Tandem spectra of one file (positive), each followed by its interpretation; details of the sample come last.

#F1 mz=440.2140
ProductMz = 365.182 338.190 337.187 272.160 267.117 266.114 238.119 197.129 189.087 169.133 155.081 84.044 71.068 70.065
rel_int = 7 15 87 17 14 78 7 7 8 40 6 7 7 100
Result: Small ions: 84.044 C4H6NO+, 70.065 C4H8N+. Formula: undetermined. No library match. Observed at 399 s.

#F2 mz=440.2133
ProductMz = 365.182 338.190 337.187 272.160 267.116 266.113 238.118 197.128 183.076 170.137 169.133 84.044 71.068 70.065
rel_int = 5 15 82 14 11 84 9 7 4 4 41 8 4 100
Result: Small ions: 84.044 C4H6NO+, 70.065 C4H8N+. Formula: undetermined. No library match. Observed at 401 s.

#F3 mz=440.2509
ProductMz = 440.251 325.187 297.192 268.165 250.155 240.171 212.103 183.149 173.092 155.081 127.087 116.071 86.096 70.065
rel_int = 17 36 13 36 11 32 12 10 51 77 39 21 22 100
ion = [precursor] [C15H25N4O4+] [C14H25N4O3+] [C13H22N3O3+] [C13H20N3O2+] [C12H22N3O2+] [C9H14N3O3+] [C10H19N2O+] [C7H13N2O3+] [C7H11N2O2+] [C6H11N2O+] [C5H10NO2+] [C5H12N+] [C4H8N+]
Result: [M+H]+ of C20H33N5O6; a weak lead is CC(C)CC(NC(=O)C1CCCN1C(=O)CN)C(=O)NCC(=O)N1CCCC1C(=O)O or something close to it. Observed at 421 s.
Ranked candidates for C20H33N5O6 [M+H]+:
CC(C)CC(NC(=O)C1CCCN1C(=O)CN)C(=O)NCC(=O)N1CCCC1C(=O)O 0.53
CCC(C)C(NC(=O)C1CCCN1C(=O)CN)C(=O)NCC(=O)N1CCCC1C(=O)O 0.14
other 0.33

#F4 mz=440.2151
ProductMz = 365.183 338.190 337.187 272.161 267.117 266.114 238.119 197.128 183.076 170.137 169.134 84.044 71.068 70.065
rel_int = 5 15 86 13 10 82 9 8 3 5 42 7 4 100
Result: Small ions: 84.044 C4H6NO+, 70.065 C4H8N+. Formula: undetermined. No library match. Observed at 404 s.

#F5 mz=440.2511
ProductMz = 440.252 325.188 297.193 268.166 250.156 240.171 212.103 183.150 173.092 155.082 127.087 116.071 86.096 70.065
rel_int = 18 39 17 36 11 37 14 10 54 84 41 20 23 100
ion = [precursor] [C15H25N4O4+] [C14H25N4O3+] [C13H22N3O3+] [C13H20N3O2+] [C12H22N3O2+] [C9H14N3O3+] [C10H19N2O+] [C7H13N2O3+] [C7H11N2O2+] [C6H11N2O+] [C5H10NO2+] [C5H12N+] [C4H8N+]
Result: [M+H]+ of C20H33N5O6; a weak lead is CC(C)CC(NC(=O)C1CCCN1C(=O)CN)C(=O)NCC(=O)N1CCCC1C(=O)O or something close to it. Observed at 423 s.
Ranked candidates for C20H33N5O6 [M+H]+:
CC(C)CC(NC(=O)C1CCCN1C(=O)CN)C(=O)NCC(=O)N1CCCC1C(=O)O 0.53
CCC(C)C(NC(=O)C1CCCN1C(=O)CN)C(=O)NCC(=O)N1CCCC1C(=O)O 0.14
other 0.33

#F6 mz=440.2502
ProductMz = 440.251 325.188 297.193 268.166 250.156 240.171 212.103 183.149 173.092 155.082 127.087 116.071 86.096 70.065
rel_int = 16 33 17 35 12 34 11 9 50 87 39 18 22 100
ion = [precursor] [C15H25N4O4+] [C14H25N4O3+] [C13H22N3O3+] [C13H20N3O2+] [C12H22N3O2+] [C9H14N3O3+] [C10H19N2O+] [C7H13N2O3+] [C7H11N2O2+] [C6H11N2O+] [C5H10NO2+] [C5H12N+] [C4H8N+]
Result: [M+H]+ of C20H33N5O6; a weak lead is CC(C)CC(NC(=O)C1CCCN1C(=O)CN)C(=O)NCC(=O)N1CCCC1C(=O)O or something close to it. Likely class: Polypeptides. Observed at 426 s.
Ranked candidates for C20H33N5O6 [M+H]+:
CC(C)CC(NC(=O)C1CCCN1C(=O)CN)C(=O)NCC(=O)N1CCCC1C(=O)O 0.53
CCC(C)C(NC(=O)C1CCCN1C(=O)CN)C(=O)NCC(=O)N1CCCC1C(=O)O 0.14
other 0.33

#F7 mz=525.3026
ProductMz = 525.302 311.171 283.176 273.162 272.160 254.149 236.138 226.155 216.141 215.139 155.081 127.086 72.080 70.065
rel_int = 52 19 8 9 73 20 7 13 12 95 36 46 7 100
ion = [precursor] [C14H23N4O4+] - - [C12H22N3O4+] [C12H20N3O3+] - [C11H20N3O2+] - [C10H19N2O3+] [C7H11N2O2+] [C6H11N2O+] [C4H10N+] [C4H8N+]
Result: Best ion formula, uncertain: C24H41N6O7+. Observed at 441 s.

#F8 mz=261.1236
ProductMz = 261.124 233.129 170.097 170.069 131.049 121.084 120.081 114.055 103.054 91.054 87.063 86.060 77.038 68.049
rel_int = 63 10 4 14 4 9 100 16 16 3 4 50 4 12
ion = [precursor] [C13H17N2O2+] - [C7H10N2O3+•] - - [C8H10N+ phenylalanine immonium] [C5H8NO2+] [C8H7+] - - [C4H8NO+] - [C4H6N+]
Result: [M+H]+ of C14H16N2O3, probably cyclo(Phe-4-Hyp), O=C1C(Cc2ccccc2)N=C(O)C2CC(O)CN12. Likely class: Carboxylic acids and derivatives. Observed at 454 s.
Ranked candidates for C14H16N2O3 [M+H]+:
cyclo(Phe-4-Hyp), O=C1C(Cc2ccccc2)N=C(O)C2CC(O)CN12 0.71
cyclo(-L-Phe-D-6-Hyp), O=C1C(Cc2ccccc2)N=C(O)C2(O)CCCN12 0.10
other 0.19

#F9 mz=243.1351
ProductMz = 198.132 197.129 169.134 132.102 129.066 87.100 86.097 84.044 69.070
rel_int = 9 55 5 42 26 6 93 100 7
ion = - [C10H17N2O2+] [C9H17N2O+] [C6H14NO2+] [C5H9N2O2+] - [C5H12N+] [C4H6NO+] [C5H9+]
Result: Likely formula C11H18N2O4 ([M+H]+, ion C11H19N2O4+). Observed at 430 s.
Ranked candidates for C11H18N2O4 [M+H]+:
3-(5-butan-2-yl-3,6-dioxopiperazin-2-yl)propanoic acid, CCC(C)C1NC(=O)C(CCC(=O)O)NC1=O 0.07
PyroglutamylIsoleucine, CCC(C)C(NC(=O)C1CCC(=O)N1)C(=O)O 0.06
Pyroglutamylleucine, CC(C)CC(NC(=O)C1CCC(=O)N1)C(=O)O 0.05
other 0.82

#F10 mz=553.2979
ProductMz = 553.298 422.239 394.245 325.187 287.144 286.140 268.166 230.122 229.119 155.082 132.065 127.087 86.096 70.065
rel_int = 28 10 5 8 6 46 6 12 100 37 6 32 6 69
ion = [precursor] [C20H32N5O5+] - - - [C12H20N3O5+] [C13H22N3O3+] - - [C7H11N2O2+] [C5H10NO3+] [C6H11N2O+] [C5H12N+] [C4H8N+]
Result: Likely formula C25H40N6O8 ([M+H]+, ion C25H41N6O8+). Observed at 416 s.

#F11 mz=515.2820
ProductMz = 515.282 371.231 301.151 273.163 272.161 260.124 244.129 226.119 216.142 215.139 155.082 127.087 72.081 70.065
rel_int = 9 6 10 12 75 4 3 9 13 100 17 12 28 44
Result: Small ions: 72.081 C4H10N+, 70.065 C4H8N+. Formula: undetermined. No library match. Observed at 426 s.

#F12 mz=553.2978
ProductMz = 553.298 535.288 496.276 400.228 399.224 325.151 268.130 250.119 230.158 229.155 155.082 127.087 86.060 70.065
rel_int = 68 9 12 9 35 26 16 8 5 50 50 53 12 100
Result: Small ions: 86.060 C4H8NO+, 70.065 C4H8N+. Formula: undetermined. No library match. Observed at 426 s.

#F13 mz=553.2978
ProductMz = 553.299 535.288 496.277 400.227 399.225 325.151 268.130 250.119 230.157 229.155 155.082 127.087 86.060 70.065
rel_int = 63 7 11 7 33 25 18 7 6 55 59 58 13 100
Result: Small ions: 86.060 C4H8NO+, 70.065 C4H8N+. Formula: undetermined. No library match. Observed at 427 s.

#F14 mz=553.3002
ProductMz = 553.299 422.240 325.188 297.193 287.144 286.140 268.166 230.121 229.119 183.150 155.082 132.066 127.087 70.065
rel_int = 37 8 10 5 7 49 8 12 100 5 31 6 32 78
ion = [precursor] [C20H32N5O5+] - - - [C12H20N3O5+] [C13H22N3O3+] - - [C10H19N2O+] [C7H11N2O2+] [C5H10NO3+] [C6H11N2O+] [C4H8N+]
Result: Likely formula C25H40N6O8 ([M+H]+, ion C25H41N6O8+). Likely class: Polypeptides. Observed at 414 s.

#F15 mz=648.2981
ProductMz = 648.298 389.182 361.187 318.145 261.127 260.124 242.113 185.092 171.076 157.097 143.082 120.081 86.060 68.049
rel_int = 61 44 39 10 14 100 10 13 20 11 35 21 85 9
ion = [precursor] - - - - - [C10H16N3O4+] [C8H13N2O3+] [C7H11N2O3+] [C7H13N2O2+] [C6H11N2O2+] [C8H10N+] [C4H8NO+] [C4H6N+]
Result: Likely formula C29H41N7O10 ([M+H]+, ion C29H42N7O10+). Observed at 428 s.

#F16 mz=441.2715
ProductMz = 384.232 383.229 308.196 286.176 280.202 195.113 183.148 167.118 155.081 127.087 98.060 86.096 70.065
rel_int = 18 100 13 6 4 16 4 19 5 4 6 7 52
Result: Small ions: 86.096 C5H12N+, 70.065 C4H8N+. Candidate ion formulas, none certain: C21H37N4O6+ (87% of fragment height). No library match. Observed at 440 s.

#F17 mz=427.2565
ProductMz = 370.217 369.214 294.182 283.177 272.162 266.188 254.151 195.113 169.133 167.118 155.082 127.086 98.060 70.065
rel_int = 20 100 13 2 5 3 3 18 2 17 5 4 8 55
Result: Small ions: 70.065 C4H8N+. Candidate ion formulas, none certain: C20H35N4O6+ (91% of fragment height). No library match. Observed at 396 s.

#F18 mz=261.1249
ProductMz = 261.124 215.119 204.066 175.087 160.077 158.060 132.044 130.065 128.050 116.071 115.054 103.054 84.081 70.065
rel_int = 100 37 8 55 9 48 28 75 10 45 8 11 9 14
ion = [precursor] [C13H15N2O+] [C11H10NO3+] [C10H11N2O+] [C10H10NO+] [C10H8NO+] [C8H6NO+] [C9H8N+] [C9H6N+] [C5H10NO2+] [C9H7+] [C8H7+] [C5H10N+] [C4H8N+]
Result: Likely formula C14H16N2O3 ([M+H]+, ion C14H17N2O3+). Observed at 413 s.
Ranked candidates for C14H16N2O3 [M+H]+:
CC1(C)NC(C(=O)O)CC12C(O)=Nc1ccccc12 (in silico) 0.13
CCC1NC(C(=O)O)CC12C(=O)Nc1ccccc12 (in silico) 0.05
other 0.82

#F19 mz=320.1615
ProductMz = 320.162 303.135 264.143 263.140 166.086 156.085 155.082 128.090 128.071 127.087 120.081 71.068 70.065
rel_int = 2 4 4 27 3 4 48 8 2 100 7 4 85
ion = [precursor] - - [C14H19N2O3+] - - [C7H11N2O2+] - - [C6H11N2O+] [C8H10N+] - [C4H8N+]
Result: [M+H]+ of C16H21N3O4; a weak lead is Gly-Phe-Pro, NCC(=O)NC(Cc1ccccc1)C(=O)N1CCCC1C(=O)O or something close to it. Observed at 435 s.
Ranked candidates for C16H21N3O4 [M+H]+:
Gly-Phe-Pro, NCC(=O)NC(Cc1ccccc1)C(=O)N1CCCC1C(=O)O 0.34
Gly-Pro-Phe, NCC(=O)N1CCCC1C(=O)NC(Cc1ccccc1)C(=O)O 0.15
other 0.51

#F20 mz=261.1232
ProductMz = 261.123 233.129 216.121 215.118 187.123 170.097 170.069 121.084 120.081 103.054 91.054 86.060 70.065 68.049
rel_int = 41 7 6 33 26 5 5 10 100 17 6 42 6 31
ion = [precursor] [C13H17N2O2+] - [C13H15N2O+] [C12H15N2+] [C12H12N+] - - [C8H10N+] [C8H7+] [C7H7+] [C4H8NO+] [C4H8N+] [C4H6N+]
Result: Likely cyclo(-L-Phe-D-6-Hyp), O=C1C(Cc2ccccc2)N=C(O)C2(O)CCCN12 or a close isomer (C14H16N2O3, [M+H]+). Likely class: Carboxylic acids and derivatives. Observed at 440 s.
Ranked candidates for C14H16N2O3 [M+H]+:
cyclo(Phe-4-Hyp), O=C1C(Cc2ccccc2)N=C(O)C2CC(O)CN12 0.30
cyclo(-L-Phe-D-6-Hyp), O=C1C(Cc2ccccc2)N=C(O)C2(O)CCCN12 0.22
O=C1NC(Cc2ccccc2)C(=O)N2CCC(O)C12 0.08
3S-hydroxylcyclo(S-Pro-S-Phe), O=C1NC(Cc2ccccc2)C(=O)N2C(O)CCC12 0.06
other 0.34

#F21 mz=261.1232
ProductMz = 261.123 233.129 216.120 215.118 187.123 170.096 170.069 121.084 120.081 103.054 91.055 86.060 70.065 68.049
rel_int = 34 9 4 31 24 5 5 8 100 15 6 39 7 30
ion = [precursor] [C13H17N2O2+] - [C13H15N2O+] [C12H15N2+] [C12H12N+] - - [C8H10N+] [C8H7+] [C7H7+] [C4H8NO+] [C4H8N+] [C4H6N+]
Result: Likely cyclo(-L-Phe-D-6-Hyp), O=C1C(Cc2ccccc2)N=C(O)C2(O)CCCN12 or a close isomer (C14H16N2O3, [M+H]+). Observed at 443 s.
Ranked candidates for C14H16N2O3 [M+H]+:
cyclo(Phe-4-Hyp), O=C1C(Cc2ccccc2)N=C(O)C2CC(O)CN12 0.30
cyclo(-L-Phe-D-6-Hyp), O=C1C(Cc2ccccc2)N=C(O)C2(O)CCCN12 0.22
O=C1NC(Cc2ccccc2)C(=O)N2CCC(O)C12 0.08
3S-hydroxylcyclo(S-Pro-S-Phe), O=C1NC(Cc2ccccc2)C(=O)N2C(O)CCC12 0.06
other 0.34

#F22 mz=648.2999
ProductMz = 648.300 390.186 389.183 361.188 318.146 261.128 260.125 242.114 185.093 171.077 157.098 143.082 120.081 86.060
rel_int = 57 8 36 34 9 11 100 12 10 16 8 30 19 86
ion = [precursor] - - - - - - - [C8H13N2O3+] [C7H11N2O3+] [C7H13N2O2+] [C6H11N2O2+] [C8H10N+] [C4H8NO+]
Result: Likely formula C29H41N7O10 ([M+H]+, ion C29H42N7O10+). Observed at 432 s.

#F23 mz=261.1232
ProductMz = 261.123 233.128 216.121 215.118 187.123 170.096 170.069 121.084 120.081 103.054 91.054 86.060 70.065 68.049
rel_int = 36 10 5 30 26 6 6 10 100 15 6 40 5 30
ion = [precursor] [C13H17N2O2+] - [C13H15N2O+] [C12H15N2+] [C12H12N+] - - [C8H10N+] [C8H7+] [C7H7+] [C4H8NO+] [C4H8N+] [C4H6N+]
Result: Likely cyclo(-L-Phe-D-6-Hyp), O=C1C(Cc2ccccc2)N=C(O)C2(O)CCCN12 or a close isomer (C14H16N2O3, [M+H]+). Observed at 441 s.
Ranked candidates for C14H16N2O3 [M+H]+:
cyclo(Phe-4-Hyp), O=C1C(Cc2ccccc2)N=C(O)C2CC(O)CN12 0.30
cyclo(-L-Phe-D-6-Hyp), O=C1C(Cc2ccccc2)N=C(O)C2(O)CCCN12 0.22
O=C1NC(Cc2ccccc2)C(=O)N2CCC(O)C12 0.08
3S-hydroxylcyclo(S-Pro-S-Phe), O=C1NC(Cc2ccccc2)C(=O)N2C(O)CCC12 0.06
other 0.34

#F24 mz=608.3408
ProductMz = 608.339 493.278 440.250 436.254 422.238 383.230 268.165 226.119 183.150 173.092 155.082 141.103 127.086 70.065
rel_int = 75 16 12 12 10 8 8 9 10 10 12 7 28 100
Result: Small ions: 141.103 C7H13N2O+, 70.065 C4H8N+. Formula: undetermined. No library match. Observed at 449 s.

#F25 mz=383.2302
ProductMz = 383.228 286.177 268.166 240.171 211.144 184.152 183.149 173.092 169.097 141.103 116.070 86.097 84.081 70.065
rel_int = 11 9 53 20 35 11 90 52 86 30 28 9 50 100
ion = [precursor] [C13H24N3O4+] [C13H22N3O3+] [C12H22N3O2+] [C11H19N2O2+] - [C10H19N2O+] [C7H13N2O3+] [C8H13N2O2+] [C7H13N2O+] [C5H10NO2+] [C5H12N+] [C5H10N+] [C4H8N+]
Result: Likely formula C18H30N4O5 ([M+H]+, ion C18H31N4O5+). This scan alone may not settle the call. Observed at 409 s.
Ranked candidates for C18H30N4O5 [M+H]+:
CCC(C)C(NC(=O)C1CCCN1)C(=O)NCC(=O)N1CCCC1C(=O)O (in silico) 0.06
CC(C)CC(NC(=O)C1CCCN1)C(=O)NCC(=O)N1CCCC1C(=O)O (in silico) 0.05
other 0.89

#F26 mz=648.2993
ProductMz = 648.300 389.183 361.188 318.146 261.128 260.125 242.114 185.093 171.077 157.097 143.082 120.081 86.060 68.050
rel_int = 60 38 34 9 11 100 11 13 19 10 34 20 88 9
ion = [precursor] - - - - - - [C8H13N2O3+] [C7H11N2O3+] [C7H13N2O2+] [C6H11N2O2+] [C8H10N+] [C4H8NO+] [C4H6N+]
Result: Likely formula C29H41N7O10 ([M+H]+, ion C29H42N7O10+). Observed at 429 s.

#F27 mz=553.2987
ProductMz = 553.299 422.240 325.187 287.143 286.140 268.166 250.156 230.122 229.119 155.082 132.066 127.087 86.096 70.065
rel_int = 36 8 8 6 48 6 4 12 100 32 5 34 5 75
ion = [precursor] [C20H32N5O5+] - - [C12H20N3O5+] [C13H22N3O3+] [C13H20N3O2+] - - [C7H11N2O2+] [C5H10NO3+] [C6H11N2O+] [C5H12N+] [C4H8N+]
Result: Likely formula C25H40N6O8 ([M+H]+, ion C25H41N6O8+). Likely class: Polypeptides. Observed at 415 s.

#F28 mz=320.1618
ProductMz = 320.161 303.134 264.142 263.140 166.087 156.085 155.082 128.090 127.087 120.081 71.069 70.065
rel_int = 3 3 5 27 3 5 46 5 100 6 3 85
ion = [precursor] - - [C14H19N2O3+] - - [C7H11N2O2+] - [C6H11N2O+] [C8H10N+] - [C4H8N+]
Result: Likely Gly-Pro-Phe, NCC(=O)N1CCCC1C(=O)NC(Cc1ccccc1)C(=O)O or a close isomer (C16H21N3O4, [M+H]+). Likely class: Polypeptides. Observed at 436 s.
Ranked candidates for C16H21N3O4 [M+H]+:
Gly-Pro-Phe, NCC(=O)N1CCCC1C(=O)NC(Cc1ccccc1)C(=O)O 0.78
other 0.22

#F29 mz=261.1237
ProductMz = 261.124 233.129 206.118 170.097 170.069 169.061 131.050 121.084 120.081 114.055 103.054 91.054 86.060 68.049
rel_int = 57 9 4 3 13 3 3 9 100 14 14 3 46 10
ion = [precursor] [C13H17N2O2+] - - [C7H10N2O3+•] - - - [C8H10N+ phenylalanine immonium] [C5H8NO2+] [C8H7+] - [C4H8NO+] [C4H6N+]
Result: [M+H]+ of C14H16N2O3, probably cyclo(Phe-4-Hyp), O=C1C(Cc2ccccc2)N=C(O)C2CC(O)CN12. Observed at 457 s.
Ranked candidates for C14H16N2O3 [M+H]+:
cyclo(Phe-4-Hyp), O=C1C(Cc2ccccc2)N=C(O)C2CC(O)CN12 0.71
cyclo(-L-Phe-D-6-Hyp), O=C1C(Cc2ccccc2)N=C(O)C2(O)CCCN12 0.10
other 0.19

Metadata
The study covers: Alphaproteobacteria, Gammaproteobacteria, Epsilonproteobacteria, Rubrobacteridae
Acquired on: maXis
Preparation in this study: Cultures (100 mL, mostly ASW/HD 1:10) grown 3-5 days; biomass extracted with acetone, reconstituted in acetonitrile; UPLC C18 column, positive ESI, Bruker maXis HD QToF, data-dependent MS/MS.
Sample metadata: extract: acetone extract of biomass; method: C18 reversed phase, positive ESI, maXis QToF; material: bacterial cells
Project: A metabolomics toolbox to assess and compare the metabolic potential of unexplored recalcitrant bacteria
